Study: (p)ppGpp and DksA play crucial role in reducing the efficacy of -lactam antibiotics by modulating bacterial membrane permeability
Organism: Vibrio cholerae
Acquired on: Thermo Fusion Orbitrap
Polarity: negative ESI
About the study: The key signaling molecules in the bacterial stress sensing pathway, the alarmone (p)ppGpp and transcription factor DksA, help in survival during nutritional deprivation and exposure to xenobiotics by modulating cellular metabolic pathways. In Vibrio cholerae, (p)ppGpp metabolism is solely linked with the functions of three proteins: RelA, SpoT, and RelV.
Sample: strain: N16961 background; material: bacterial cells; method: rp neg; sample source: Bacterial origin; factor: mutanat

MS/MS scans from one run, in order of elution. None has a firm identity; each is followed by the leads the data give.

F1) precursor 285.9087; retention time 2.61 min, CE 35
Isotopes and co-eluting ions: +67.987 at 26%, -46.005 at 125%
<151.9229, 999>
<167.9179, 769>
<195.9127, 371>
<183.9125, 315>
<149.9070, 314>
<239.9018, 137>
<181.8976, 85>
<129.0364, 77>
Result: Reads as inorganic or metal-containing ion.

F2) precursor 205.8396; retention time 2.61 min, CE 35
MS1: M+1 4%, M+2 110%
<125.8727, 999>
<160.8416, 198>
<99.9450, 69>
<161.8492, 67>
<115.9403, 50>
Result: Reads as inorganic or metal-containing ion.

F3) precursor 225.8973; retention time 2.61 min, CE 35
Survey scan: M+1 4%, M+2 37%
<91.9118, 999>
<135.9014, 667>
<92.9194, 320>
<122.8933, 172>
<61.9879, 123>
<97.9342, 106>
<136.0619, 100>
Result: Reads as inorganic or metal-containing ion.

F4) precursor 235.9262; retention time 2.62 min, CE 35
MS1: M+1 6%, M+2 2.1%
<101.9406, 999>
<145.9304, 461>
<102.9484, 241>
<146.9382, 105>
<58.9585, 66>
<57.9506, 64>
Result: Reads as inorganic or metal-containing ion.

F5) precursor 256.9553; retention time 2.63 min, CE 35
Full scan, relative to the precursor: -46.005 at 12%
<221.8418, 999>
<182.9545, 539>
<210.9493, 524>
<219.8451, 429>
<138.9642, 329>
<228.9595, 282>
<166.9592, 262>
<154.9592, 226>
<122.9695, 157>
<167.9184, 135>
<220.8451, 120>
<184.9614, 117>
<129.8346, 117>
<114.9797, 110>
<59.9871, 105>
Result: Reads as inorganic or metal-containing ion.

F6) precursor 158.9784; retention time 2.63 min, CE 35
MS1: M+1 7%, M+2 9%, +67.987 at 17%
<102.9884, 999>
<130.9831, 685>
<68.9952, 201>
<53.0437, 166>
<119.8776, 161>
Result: Likely magnesium adduct ion: MgC3H3O6-. A better scan would help confirm this.

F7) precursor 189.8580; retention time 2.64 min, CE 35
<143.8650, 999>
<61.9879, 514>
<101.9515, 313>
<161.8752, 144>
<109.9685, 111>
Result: Reads as inorganic or metal-containing ion. A better scan would help confirm this.

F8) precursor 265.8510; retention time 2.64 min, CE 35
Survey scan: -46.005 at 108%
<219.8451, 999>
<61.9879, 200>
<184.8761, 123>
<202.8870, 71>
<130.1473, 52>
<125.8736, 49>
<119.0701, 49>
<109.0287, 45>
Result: Reads as inorganic or metal-containing ion.

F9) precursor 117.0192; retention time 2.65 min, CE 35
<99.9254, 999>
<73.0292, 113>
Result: Ion formula C4H5O4-; adduct and structure open. Some main peaks are unassigned, so the spectrum may be mixed. The spectrum may be mixed.

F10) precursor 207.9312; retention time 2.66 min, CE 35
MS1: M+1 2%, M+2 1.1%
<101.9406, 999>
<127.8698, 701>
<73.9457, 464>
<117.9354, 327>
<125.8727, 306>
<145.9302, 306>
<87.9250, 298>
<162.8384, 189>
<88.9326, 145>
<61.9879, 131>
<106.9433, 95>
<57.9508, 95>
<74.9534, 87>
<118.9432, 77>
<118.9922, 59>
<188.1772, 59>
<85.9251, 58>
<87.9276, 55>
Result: Reads as inorganic or metal-containing ion.

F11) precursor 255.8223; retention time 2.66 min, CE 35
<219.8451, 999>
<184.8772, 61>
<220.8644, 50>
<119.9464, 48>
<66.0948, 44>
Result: Reads as inorganic or metal-containing ion.

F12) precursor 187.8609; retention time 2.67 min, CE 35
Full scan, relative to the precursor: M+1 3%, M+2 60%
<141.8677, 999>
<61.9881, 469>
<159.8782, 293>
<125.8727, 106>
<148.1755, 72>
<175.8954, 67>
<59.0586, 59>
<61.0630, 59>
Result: Reads as inorganic or metal-containing ion. A better scan would help confirm this.

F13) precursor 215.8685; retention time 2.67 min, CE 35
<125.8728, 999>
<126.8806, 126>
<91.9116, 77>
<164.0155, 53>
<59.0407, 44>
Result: Reads as inorganic or metal-containing ion.

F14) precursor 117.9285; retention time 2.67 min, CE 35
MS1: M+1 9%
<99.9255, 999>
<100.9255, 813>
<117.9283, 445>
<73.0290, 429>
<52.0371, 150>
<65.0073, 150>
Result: Reads as inorganic or metal-containing ion.

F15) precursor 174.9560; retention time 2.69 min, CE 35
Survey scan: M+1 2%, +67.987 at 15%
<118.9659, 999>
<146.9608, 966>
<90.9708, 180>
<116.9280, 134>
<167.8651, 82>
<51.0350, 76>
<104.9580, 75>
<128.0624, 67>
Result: Likely calcium adduct ion: CaC3H3O6-.

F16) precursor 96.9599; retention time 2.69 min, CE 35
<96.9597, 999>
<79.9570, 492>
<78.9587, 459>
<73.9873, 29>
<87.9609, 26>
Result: Reads as inorganic or metal-containing ion. A better scan would help confirm this.

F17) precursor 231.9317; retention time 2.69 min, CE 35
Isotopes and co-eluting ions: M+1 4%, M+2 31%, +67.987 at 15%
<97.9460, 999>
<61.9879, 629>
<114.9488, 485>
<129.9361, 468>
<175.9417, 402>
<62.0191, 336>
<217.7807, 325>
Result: Reads as inorganic or metal-containing ion.

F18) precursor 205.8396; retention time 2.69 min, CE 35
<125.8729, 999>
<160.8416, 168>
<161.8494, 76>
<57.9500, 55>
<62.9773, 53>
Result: Reads as inorganic or metal-containing ion.

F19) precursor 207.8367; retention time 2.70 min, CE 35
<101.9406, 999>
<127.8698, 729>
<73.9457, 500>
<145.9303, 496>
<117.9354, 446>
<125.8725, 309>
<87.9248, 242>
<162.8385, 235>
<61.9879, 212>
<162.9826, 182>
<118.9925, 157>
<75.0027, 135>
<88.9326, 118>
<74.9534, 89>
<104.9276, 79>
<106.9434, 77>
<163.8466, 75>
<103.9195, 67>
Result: Reads as inorganic or metal-containing ion. The spectrum may be mixed.

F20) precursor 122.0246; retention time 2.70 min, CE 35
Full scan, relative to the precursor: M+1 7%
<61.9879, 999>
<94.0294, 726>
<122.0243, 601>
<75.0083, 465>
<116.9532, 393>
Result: Tentative composition C6H4NO2-. A better scan would help confirm this. Some main peaks are unassigned, so the spectrum may be mixed.

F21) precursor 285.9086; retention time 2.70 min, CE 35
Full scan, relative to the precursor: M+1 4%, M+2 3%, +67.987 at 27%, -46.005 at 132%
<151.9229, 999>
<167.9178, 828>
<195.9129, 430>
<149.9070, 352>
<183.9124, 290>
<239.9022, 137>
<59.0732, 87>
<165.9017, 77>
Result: Reads as inorganic or metal-containing ion.

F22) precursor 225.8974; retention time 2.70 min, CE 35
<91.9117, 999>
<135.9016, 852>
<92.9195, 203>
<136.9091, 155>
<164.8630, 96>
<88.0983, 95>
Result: Reads as inorganic or metal-containing ion.

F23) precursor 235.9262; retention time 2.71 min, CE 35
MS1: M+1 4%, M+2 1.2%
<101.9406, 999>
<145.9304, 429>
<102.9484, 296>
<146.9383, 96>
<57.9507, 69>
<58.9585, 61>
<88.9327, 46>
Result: Reads as inorganic or metal-containing ion.

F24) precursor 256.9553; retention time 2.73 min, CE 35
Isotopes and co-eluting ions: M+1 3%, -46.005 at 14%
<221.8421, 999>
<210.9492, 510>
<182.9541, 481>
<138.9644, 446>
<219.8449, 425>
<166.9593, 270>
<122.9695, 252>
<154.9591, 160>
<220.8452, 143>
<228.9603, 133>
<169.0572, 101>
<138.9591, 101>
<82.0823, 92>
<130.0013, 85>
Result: Reads as inorganic or metal-containing ion.

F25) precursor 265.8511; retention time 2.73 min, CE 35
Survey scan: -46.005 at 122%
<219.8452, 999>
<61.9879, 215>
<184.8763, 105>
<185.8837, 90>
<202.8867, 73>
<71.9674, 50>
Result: Reads as inorganic or metal-containing ion.
